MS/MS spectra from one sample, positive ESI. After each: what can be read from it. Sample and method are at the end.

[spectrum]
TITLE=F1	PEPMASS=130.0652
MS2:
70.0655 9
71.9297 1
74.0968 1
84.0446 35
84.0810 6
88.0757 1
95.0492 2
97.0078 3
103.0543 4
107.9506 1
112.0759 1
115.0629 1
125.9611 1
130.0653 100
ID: Composition C9H8N+; not identified further. This scan alone may not settle the call. Observed at 7.5 min.

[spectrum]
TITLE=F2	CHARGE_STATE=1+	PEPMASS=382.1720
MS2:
70.0655 3
72.0448 3
85.0286 3
85.0650 3
86.0966 4
90.0551 57 "C3H8NO2+"
95.0493 3
98.0238 5 "C4H4NO2+"
99.0806 2
103.0755 3
110.0714 4
116.0344 9 "C4H6NO3+"
117.0369 3
124.0758 7 "C7H10NO+"
142.0865 4
156.0770 4
184.0971 15 "C9H14NO3+"
202.1075 25 "C9H16NO4+"
220.1184 100 "C9H18NO5+"
ID: [M+H]+ of C15H27NO10; a weak lead is CC(C)(COC1OC(CO)C(O)C(O)C1O)C(O)C(=O)NCCC(=O)O or something close to it. Likely class: Fatty Acyls. Observed at 7.5 min.
Structure candidates for C15H27NO10 [M+H]+, most likely first: 0.23 CC(C)(COC1OC(CO)C(O)C(O)C1O)C(O)C(=O)NCCC(=O)O; 0.77 other

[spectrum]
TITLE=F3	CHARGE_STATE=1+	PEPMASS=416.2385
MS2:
70.0655 5 "C4H8N+"
72.0811 16 "C4H10N+"
84.0810 4
86.0602 3
86.0966 7 "C5H12N+"
95.0605 67 "C5H7N2+"
110.0712 2
112.0870 59 "C5H10N3+"
129.1024 3
133.0609 3
143.1181 3
171.1131 2
189.1232 2
218.1656 8 "C13H20N3+"
228.1345 3
236.1760 39 "C13H22N3O+"
246.1445 3
254.1864 100 "C13H24N3O2+"
416.2395 29 "C19H34N3O7+ precursor"
ID: C19H34N3O7+; most likely C19H33N3O7 as [M+H]+. No structure assigned. Observed at 7.4 min.

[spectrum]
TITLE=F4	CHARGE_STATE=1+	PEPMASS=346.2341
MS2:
70.0655 6 "C4H8N+"
72.0811 11 "C4H10N+"
84.0446 2
86.0966 100 "C5H12N+"
102.0551 2
130.0652 3
183.1132 2
199.1807 36 "C11H23N2O+"
201.1235 5 "C9H17N2O3+"
215.0817 3
215.1394 3
227.1758 10 "C12H23N2O2+"
229.1184 5 "C10H17N2O4+"
233.1502 3
ID: [M+H]+ of C16H31N3O5; a weak lead is Leu-Leu-Thr, CC(C)CC(N)C(=O)NC(CC(C)C)C(=O)NC(C(=O)O)C(C)O or something close to it. Observed at 7.5 min.

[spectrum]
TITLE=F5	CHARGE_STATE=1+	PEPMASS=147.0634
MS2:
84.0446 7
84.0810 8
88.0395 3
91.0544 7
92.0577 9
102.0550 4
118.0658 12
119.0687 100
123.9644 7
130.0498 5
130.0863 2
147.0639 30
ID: Composition C9H8NO+; not identified further. The selected precursor is its M+1 isotope peak. Observed at 7.5 min.

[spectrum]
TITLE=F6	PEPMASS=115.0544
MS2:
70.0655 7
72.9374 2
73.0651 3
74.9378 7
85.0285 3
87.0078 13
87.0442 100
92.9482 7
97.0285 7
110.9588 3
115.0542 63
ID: Best ion formula, uncertain: C9H7+. This ion alone may not settle the call. Observed at 7.4 min.

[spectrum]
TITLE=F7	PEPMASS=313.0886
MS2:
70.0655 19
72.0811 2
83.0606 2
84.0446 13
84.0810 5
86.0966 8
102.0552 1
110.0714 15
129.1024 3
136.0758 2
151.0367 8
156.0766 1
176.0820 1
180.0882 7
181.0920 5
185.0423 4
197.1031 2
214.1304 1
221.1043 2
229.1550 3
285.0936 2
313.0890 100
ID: Neutral losses: CO to 285.0936, C6H10O5 to 151.0367. Small ions: 156.0766 C6H10N3O2+, 110.0714 C5H8N3+, 102.0552 C4H8NO2+, 86.0966 C5H12N+, 84.0810 C5H10N+, 84.0446 C4H6NO+, 83.0606 C4H7N2+, 72.0811 C4H10N+, 70.0655 C4H8N+. Commonly read as 110.0714 (histidine immonium), 86.0966 (leucine or isoleucine immonium), 84.0810 (lysine or pipecolate immonium), though other structures fit. Observed at 7.4 min.

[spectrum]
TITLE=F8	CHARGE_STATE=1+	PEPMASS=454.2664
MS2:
70.0655 100 "C4H8N+"
141.1023 33 "C7H13N2O+"
169.0974 33 "C8H13N2O2+"
169.1336 3
215.1395 91 "C10H19N2O3+"
222.1241 4
240.1346 7 "C11H18N3O3+"
286.1759 9 "C13H24N3O4+"
383.2297 2
454.2682 12 "C21H36N5O6+ precursor"
ID: [M+H]+ of C21H35N5O6; probably CC(N)C(=O)N1CCCC1C(=O)NC(C)C(=O)N1CCCC1C(=O)NC(C(=O)O)C(C)C or a near isomer. Likely class: Polypeptides. Observed at 7.5 min.
Structure candidates for C21H35N5O6 [M+H]+, most likely first: 0.75 CC(N)C(=O)N1CCCC1C(=O)NC(C)C(=O)N1CCCC1C(=O)NC(C(=O)O)C(C)C; 0.25 other

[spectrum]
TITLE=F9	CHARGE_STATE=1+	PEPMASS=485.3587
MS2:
70.0655 12 "C4H8N+"
81.0701 5 "C6H9+"
84.0810 11 "C5H10N+"
102.0915 100 "C5H12NO+"
123.1169 8 "C9H15+"
128.1070 6 "C7H14NO+"
129.1023 3
144.0808 2
184.1698 4 "C11H22NO+"
215.1394 2
302.1960 10 "C15H28NO5+"
485.3592 67 "C26H49N2O6+ precursor"
ID: [M+H]+ of C26H48N2O6; a weak lead is CC1(C)CC(OC(=O)CCC(=O)OC2CC(C)(C)N(CCO)C(C)(C)C2)CC(C)(C)N1CCO or something close to it. Observed at 7.5 min.
Structure candidates for C26H48N2O6 [M+H]+, most likely first: 0.47 CC1(C)CC(OC(=O)CCC(=O)OC2CC(C)(C)N(CCO)C(C)(C)C2)CC(C)(C)N1CCO; 0.04 CCON1C(C)(C)CC(OC(=O)CCC(=O)OC2CC(C)(C)N(OCC)C(C)(C)C2)CC1(C)C; 0.49 other

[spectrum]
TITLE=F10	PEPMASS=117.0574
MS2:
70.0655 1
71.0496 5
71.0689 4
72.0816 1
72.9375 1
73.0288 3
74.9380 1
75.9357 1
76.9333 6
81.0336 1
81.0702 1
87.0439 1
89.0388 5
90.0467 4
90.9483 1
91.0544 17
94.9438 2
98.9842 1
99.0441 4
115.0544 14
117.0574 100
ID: Neutral losses: HCN to 90.0467. Small ions: 89.0388 C7H5+. Observed at 7.5 min.

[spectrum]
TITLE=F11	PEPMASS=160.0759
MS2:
87.0443 2
113.9639 3
114.0373 2
114.0550 2
114.0913 3
115.0544 9 "C9H7+ (loss of CH3NO)"
116.0577 7
117.0575 10 "C8H7N+•"
118.0657 33 "C8H8N+ (loss of C2H2O)"
130.0652 6 "C9H8N+ (loss of CH2O)"
131.0683 16
132.0449 3
132.0809 57 "C9H10N+ (loss of CO)"
133.0844 75
142.0653 9 "C10H8N+ (loss of H2O)"
142.0863 7
143.0685 14
144.0810 4
160.0761 100 "C10H10NO+ precursor"
ID: C10H10NO+; most likely C10H9NO as [M+H]+. No structure assigned. Observed at 7.5 min.
Structure candidates for C10H9NO [M+H]+, most likely first: 0.28 Indole-3-acetaldehyde, O=CCc1c[nH]c2ccccc12; 0.72 other

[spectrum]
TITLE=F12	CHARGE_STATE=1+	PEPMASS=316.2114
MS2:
70.0655 16 "C4H8N+"
72.0811 3
81.0701 5 "C6H9+"
84.0810 15 "C5H10N+"
85.0650 12 "C5H9O+"
86.0966 50 "C5H12N+"
99.0442 15 "C5H7O2+"
102.0915 10 "C5H12NO+"
110.0716 3
115.0391 14 "C5H7O3+"
116.0707 4 "C5H10NO2+"
123.1169 4 "C9H15+"
129.1024 4
144.0657 4 "C6H10NO3+"
159.0655 36 "C7H11O4+"
173.1287 3
176.0920 20 "C7H14NO4+"
199.1807 15
216.1235 93 "C10H18NO4+"
227.1759 4
229.1553 3
316.2121 100 "C16H30NO5+ precursor"
ID: [M+H]+ of C16H29NO5; best candidate, uncertain: COC(=O)CCC(=O)OCCN1C(C)(C)CC(O)CC1(C)C. Observed at 7.5 min.
Structure candidates for C16H29NO5 [M+H]+, most likely first: 0.56 COC(=O)CCC(=O)OCCN1C(C)(C)CC(O)CC1(C)C; 0.04 C=C(CC(=O)OC)OOCCN1C(C)(C)CC(O)CC1(C)C; 0.40 other

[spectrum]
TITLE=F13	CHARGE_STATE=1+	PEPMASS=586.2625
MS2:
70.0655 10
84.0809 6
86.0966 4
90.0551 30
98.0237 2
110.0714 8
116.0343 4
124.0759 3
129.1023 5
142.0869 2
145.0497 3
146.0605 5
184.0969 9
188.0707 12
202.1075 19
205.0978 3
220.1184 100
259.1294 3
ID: Small ions: 110.0714 C5H8N3+, 90.0551 C3H8NO2+, 84.0809 C5H10N+, 70.0655 C4H8N+. Observed at 7.5 min.

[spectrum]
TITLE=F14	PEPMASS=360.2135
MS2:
70.0655 13 "C4H8N+"
72.0811 100 "C4H10N+"
73.0845 4
84.0446 13 "C4H6NO+"
84.0810 6 "C5H10N+"
86.0966 27 "C5H12N+"
87.0999 4
102.0550 6 "C4H8NO2+"
102.0914 10 "C5H12NO+"
110.0716 3
120.0809 3
129.1022 4 "C6H13N2O+"
143.1178 5 "C7H15N2O+"
144.0657 24 "C6H10NO3+"
144.1214 3
162.0763 43 "C6H12NO4+"
171.1494 38 "C9H19N2O+"
189.1235 4
190.1272 4
199.1442 14 "C10H19N2O2+"
199.1808 5 "C11H23N2O+"
261.1446 6 "C11H21N2O5+ (loss of C5H9NO)"
ID: [M+H]+ of C16H29N3O6; a weak lead is Val-Ile-Glu, CCC(C)C(NC(=O)C(N)C(C)C)C(=O)NC(CCC(=O)O)C(=O)O or something close to it. Observed at 7.5 min.

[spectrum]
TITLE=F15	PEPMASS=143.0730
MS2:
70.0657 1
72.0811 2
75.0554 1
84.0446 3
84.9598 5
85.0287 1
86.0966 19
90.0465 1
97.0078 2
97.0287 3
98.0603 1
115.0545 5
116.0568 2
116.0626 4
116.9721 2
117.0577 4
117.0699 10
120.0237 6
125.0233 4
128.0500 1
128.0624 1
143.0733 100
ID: Neutral losses: HCN to 116.0626. Small ions: 115.0545 C9H7+. Observed at 7.6 min.

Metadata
Source: Solanum lycopersicum
Acquired on: Q Exactive
Preparation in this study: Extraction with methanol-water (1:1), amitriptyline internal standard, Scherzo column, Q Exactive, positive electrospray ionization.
Run details: extract: methanol-water (1:1); material: Seed; method: Scherzo column, positive ESI, Q Exactive
Project: Tomato Endophyte Positive Mode
Keywords: Tomato, Endophyte
